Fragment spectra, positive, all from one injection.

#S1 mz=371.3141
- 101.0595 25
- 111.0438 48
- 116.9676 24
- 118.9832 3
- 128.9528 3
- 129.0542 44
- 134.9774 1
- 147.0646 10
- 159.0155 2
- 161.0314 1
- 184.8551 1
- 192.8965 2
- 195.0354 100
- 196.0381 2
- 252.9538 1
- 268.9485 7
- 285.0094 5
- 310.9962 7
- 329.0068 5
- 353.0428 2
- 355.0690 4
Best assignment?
Composition C22H43O4+; not identified further. Some main peaks are unassigned, so the spectrum may be mixed. Retention time: 33.0 min.

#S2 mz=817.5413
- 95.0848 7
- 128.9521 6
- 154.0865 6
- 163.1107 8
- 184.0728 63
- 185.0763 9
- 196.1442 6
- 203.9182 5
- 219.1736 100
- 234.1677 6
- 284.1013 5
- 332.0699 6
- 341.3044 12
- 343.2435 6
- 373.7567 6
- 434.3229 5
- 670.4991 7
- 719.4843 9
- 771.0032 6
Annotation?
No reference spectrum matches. No formula scored well. Small ions: 154.0865 C8H12NO2+, 95.0848 C7H11+. Retention time: 33.2 min.

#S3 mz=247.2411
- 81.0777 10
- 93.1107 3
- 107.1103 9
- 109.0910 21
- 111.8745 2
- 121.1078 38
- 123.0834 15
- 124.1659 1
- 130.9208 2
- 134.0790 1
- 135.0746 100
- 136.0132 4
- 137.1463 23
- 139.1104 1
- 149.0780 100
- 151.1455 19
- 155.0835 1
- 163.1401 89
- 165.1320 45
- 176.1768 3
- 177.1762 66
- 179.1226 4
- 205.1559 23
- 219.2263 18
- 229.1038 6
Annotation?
Composition C18H31+; not identified further. A better scan would help confirm this. Some main peaks are unassigned, so the spectrum may be mixed. Retention time: 33.8 min.

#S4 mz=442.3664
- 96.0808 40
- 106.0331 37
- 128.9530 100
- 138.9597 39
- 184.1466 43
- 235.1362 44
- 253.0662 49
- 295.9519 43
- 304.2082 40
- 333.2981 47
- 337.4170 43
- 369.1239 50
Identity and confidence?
Tentative composition C29H48NO2+. A better scan would help confirm this. Some main peaks are unassigned, so the spectrum may be mixed. Retention time: 33.3 min.

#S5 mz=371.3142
- 97.0633 2
- 98.0962 8
- 101.0595 66 (C5H9O2+)
- 102.0627 18
- 106.0862 4
- 111.0438 100 (C6H7O2+)
- 112.0471 36
- 116.1064 11
- 116.9678 12
- 117.9706 4
- 128.9528 5
- 129.0542 76 (C6H9O3+)
- 130.0575 24
- 147.0643 12 (C6H11O4+)
- 148.0684 5
- 169.1985 2
- 195.0355 13
- 196.0389 15
- 239.2766 2
- 278.2875 2
- 283.2617 12 (C18H35O2+ (loss of C4H8O2))
- 285.0034 3
- 325.7902 2
- 355.2231 2
Best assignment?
[M+H]+ of C22H42O4; best candidate, uncertain: Di(2-ethylhexyl) adipate, CCCCC(CC)COC(=O)CCCCC(=O)OCC(CC)CCCC. Likely class: Fatty Acyls. Estimated probability 0.70. Retention time: 32.7 min.
Structure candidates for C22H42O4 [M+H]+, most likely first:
  Di(2-ethylhexyl) adipate, CCCCC(CC)COC(=O)CCCCC(=O)OCC(CC)CCCC 0.70
  Dioctyl adipate, CCCCCCCCOC(=O)CCCCC(=O)OCCCCCCCC 0.08
  other 0.22

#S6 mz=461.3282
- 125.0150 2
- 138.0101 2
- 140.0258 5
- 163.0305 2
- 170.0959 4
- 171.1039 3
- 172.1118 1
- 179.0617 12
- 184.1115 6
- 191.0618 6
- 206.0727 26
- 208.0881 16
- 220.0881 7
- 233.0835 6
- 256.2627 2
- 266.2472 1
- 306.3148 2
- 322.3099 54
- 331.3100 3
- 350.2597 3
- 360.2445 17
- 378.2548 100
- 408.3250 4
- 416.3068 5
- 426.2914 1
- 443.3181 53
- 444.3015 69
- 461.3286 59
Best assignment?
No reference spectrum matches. Formula candidates: C28H46ClN2O+ (100% of fragment height). Mass differences fit NH3 to 444.3015, H2O to 443.3181. Retention time: 32.8 min.

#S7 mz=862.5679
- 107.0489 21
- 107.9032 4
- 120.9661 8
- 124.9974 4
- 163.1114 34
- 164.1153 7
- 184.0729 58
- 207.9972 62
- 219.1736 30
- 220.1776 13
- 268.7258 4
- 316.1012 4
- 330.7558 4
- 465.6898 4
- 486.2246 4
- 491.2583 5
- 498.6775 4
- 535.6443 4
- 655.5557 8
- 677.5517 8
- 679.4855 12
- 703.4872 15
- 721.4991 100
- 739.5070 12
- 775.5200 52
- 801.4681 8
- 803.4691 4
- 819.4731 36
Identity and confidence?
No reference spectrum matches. No formula scored well. Small ions: 163.1114 C11H15O+, 107.0489 C7H7O+. Retention time: 33.1 min.

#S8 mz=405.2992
- 95.0856 5 (C7H11+)
- 106.8607 3
- 109.1014 8 (C8H13+)
- 114.1276 6
- 128.9530 10
- 149.0230 100 (C8H5O3+)
- 167.0255 3
- 196.8351 3
- 208.0696 22
- 230.7532 3
- 322.2099 28
- 358.8603 3
- 388.2566 31
What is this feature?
Tentative composition C25H41O4+. Estimated probability 0.66. Retention time: 33.5 min.

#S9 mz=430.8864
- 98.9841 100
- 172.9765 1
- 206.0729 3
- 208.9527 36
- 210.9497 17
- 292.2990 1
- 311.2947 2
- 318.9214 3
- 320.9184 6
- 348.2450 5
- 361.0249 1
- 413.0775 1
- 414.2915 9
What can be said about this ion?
Likely inorganic or metal-containing ion. A better scan would help confirm this. Estimated probability 0.78. Retention time: 33.7 min.

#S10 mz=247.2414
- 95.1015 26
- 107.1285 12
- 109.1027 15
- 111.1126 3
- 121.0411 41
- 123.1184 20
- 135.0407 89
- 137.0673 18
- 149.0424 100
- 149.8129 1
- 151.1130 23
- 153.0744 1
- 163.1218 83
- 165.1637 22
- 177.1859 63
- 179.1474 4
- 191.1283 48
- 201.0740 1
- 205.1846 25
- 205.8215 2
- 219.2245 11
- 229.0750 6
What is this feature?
Composition C18H31+; not identified further. A better scan would help confirm this. Some main peaks are unassigned, so the spectrum may be mixed. Retention time: 32.8 min.

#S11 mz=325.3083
- 95.0853 100 (C7H11+)
- 97.1009 61 (C7H13+)
- 99.9694 13
- 109.1009 80 (C8H13+)
- 111.1166 20 (C8H15+)
- 123.1164 56 (C9H15+)
- 135.0154 14
- 135.1170 19 (C10H15+ (loss of C11H26O2))
- 149.1328 23 (C11H17+ (loss of C10H24O2))
- 177.1628 18 (C13H21+ (loss of C8H20O2))
- 233.1640 27
- 257.2463 60 (C16H33O2+ (loss of C5H8))
- 263.8047 13
- 265.9847 21
- 280.9022 13
- 307.2369 21
Annotation?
Tentative composition C21H41O2+. Estimated probability 0.79. Retention time: 33.9 min.

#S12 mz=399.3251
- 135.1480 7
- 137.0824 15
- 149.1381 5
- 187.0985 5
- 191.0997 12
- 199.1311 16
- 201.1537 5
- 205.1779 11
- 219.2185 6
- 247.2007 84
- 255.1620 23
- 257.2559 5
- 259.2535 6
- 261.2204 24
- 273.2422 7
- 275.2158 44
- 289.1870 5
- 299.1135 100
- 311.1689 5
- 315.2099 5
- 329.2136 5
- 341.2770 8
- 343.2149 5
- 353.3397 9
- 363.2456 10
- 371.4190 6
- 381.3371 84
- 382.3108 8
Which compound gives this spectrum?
Composition C27H43O2+; not identified further. A better scan would help confirm this. Some main peaks are unassigned, so the spectrum may be mixed. Retention time: 32.9 min.

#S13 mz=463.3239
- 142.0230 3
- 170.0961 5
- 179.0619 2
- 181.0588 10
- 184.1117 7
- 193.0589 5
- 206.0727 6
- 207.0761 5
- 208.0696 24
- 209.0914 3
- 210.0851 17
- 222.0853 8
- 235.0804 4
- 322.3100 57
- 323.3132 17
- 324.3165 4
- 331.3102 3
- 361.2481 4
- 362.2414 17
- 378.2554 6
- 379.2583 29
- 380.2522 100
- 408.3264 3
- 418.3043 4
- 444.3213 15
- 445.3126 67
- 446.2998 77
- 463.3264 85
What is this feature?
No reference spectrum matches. Formula candidates: C23H44N4NaO4+ (93% of fragment height). Top candidate: [M+Na]+ of C23H44N4O4. If C23H44N4NaO4+: assigned ions: 446.2998 C23H41N3NaO4+, 445.3126 C23H42N4NaO3+, 418.3043 C22H41N3NaO3+, 379.2583 C21H35N2O4+, 361.2481 C21H33N2O3+, 322.3100 C21H40NO+, 235.0804 C8H12N4NaO3+, 222.0853 C8H13N3NaO3+, 210.0851 C7H13N3NaO3+, 208.0696 C7H11N3NaO3+, 207.0761 C10H11N2O3+, 193.0589 C7H10N2NaO3+, 184.1117 C13H14N+, 181.0588 C6H10N2NaO3+, 170.0961 C12H12N+. Mass differences fit NH3 to 446.2998. Retention time: 32.9 min.

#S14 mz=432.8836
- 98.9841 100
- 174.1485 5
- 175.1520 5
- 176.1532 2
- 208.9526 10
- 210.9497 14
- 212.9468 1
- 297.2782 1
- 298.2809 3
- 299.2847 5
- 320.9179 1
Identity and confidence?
Likely inorganic or metal-containing ion. Estimated probability 0.80. Retention time: 32.4 min.

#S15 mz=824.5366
- 95.0489 4 (C6H7O+)
- 95.0855 5 (C7H11+)
- 99.9694 3
- 106.8638 4
- 129.0544 5 (C6H9O3+)
- 131.9305 3
- 135.8253 4
- 141.0704 5 (C11H9+)
- 143.0848 5 (C11H11+)
- 183.1155 4
- 184.0728 100 (C5H15NO4P+)
- 187.1107 4
- 234.2784 3
- 244.0919 3
- 250.7897 3
- 294.3145 30 (C20H40N+)
- 392.2927 18
- 397.2352 5
- 414.4953 4
- 458.7068 4
- 464.0712 4
- 538.1296 4
- 580.1163 4
- 639.4929 4 (C34H72O8P+ (loss of C11H7NO2))
- 665.5071 4 (C43H70O3P+ (loss of C2H9NO7))
- 673.1550 4
- 725.7269 4
- 790.3569 4
Which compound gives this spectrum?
Tentative composition C45H79NO10P+. A better scan would help confirm this. Estimated probability 0.72. Retention time: 32.3 min.

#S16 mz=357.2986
- 90.8620 5
- 115.0386 100 (C5H7O3+)
- 128.9536 19
- 133.0488 6 (C5H9O4+)
- 133.0720 4
- 146.0150 5
- 161.9419 5
- 164.9570 11
- 166.9568 10
- 241.8114 25
- 270.1976 5
- 275.1358 5
- 287.0048 16
- 298.9267 5
- 299.8643 21
- 320.0068 5
Identity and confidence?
Ion C21H41O4+, likely [M+H]+ of C21H40O4; structure open. Likely class: Fatty Acyls. Estimated probability 0.73. Retention time: 32.5 min.
Structure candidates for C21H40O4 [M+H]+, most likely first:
  5-hexadecoxy-5-oxopentanoic acid, CCCCCCCCCCCCCCCCOC(=O)CCCC(=O)O 0.06
  bis(2-ethylhexyl) pentanedioate, CCCCC(CC)COC(=O)CCCC(=O)OCC(CC)CCCC 0.04
  other 0.90

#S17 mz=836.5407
- 91.0540 18 (C7H7+)
- 93.0698 8 (C7H9+)
- 95.0853 21 (C7H11+)
- 97.1007 6 (C7H13+)
- 105.0697 14 (C8H9+)
- 107.0859 9 (C8H11+)
- 109.1009 9 (C8H13+)
- 117.0693 9 (C9H9+)
- 119.0846 11 (C9H11+)
- 124.9995 10 (C2H6O4P+)
- 131.0860 11 (C10H11+)
- 145.1002 7 (C11H13+)
- 155.0101 9 (C3H8O5P+)
- 156.1034 6
- 159.1165 9 (C12H15+)
- 184.0728 100 (C5H15NO4P+)
- 207.9987 7
- 211.1465 6
- 219.1725 7
- 341.3033 28 (C21H41O3+)
- 400.1481 16
- 585.1865 7
- 653.4792 11
- 665.1525 6
- 695.4941 11
- 749.2391 6
- 749.5044 16
- 836.5308 9
What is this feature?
Likely the lipid PS 40:6 (C46H78NO10P, [M+H]+). Estimated probability 0.83. Retention time: 33.8 min.

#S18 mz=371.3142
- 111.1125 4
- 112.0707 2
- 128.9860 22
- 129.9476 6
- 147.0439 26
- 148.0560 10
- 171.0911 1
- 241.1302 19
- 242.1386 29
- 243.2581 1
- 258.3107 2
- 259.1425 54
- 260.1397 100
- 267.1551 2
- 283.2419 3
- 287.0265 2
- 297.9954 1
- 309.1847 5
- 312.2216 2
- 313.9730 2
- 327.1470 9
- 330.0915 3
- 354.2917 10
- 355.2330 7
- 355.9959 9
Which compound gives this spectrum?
Composition C22H43O4+; not identified further. A better scan would help confirm this. Some main peaks are unassigned, so the spectrum may be mixed. Retention time: 32.7 min.

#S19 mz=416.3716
- 91.0430 11
- 101.0591 28 (C5H9O2+)
- 111.0439 63 (C6H7O2+)
- 128.9536 27
- 129.0544 100 (C6H9O3+)
- 147.0662 19
- 155.0912 11
- 191.8759 12
- 194.9798 12
- 242.7938 15
- 250.2332 12
- 303.1452 16
- 317.7358 13
- 335.2843 11
- 344.4239 12
- 353.2912 12
- 400.3546 18
Which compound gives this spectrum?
Tentative composition C24H50NO4+. A better scan would help confirm this. Estimated probability 0.73. Retention time: 32.5 min.
Structure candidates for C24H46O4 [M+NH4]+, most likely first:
  6-octadecoxy-6-oxohexanoic acid, CCCCCCCCCCCCCCCCCCOC(=O)CCCCC(=O)O 0.05
  6-(16-methylheptadecoxy)-6-oxohexanoic acid, CC(C)CCCCCCCCCCCCCCCOC(=O)CCCCC(=O)O 0.03
  bis(7-methyloctyl) hexanedioate, CC(C)CCCCCCOC(=O)CCCCC(=O)OCCCCCCC(C)C 0.03
  other 0.89

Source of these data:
Species: Mus musculus
Mass spectrometer: LTQ Orbitrap Velos
Time: 2 days
Extract: MPLEx chloroform/methanol, lipid phase
Treatment: wild-type West Nile virus
Method: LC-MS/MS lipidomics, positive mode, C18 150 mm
Strain: C57BL/6J
Material: brain cortex
Data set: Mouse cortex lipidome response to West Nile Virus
Tags: omics, lipidomics, WNV
Repository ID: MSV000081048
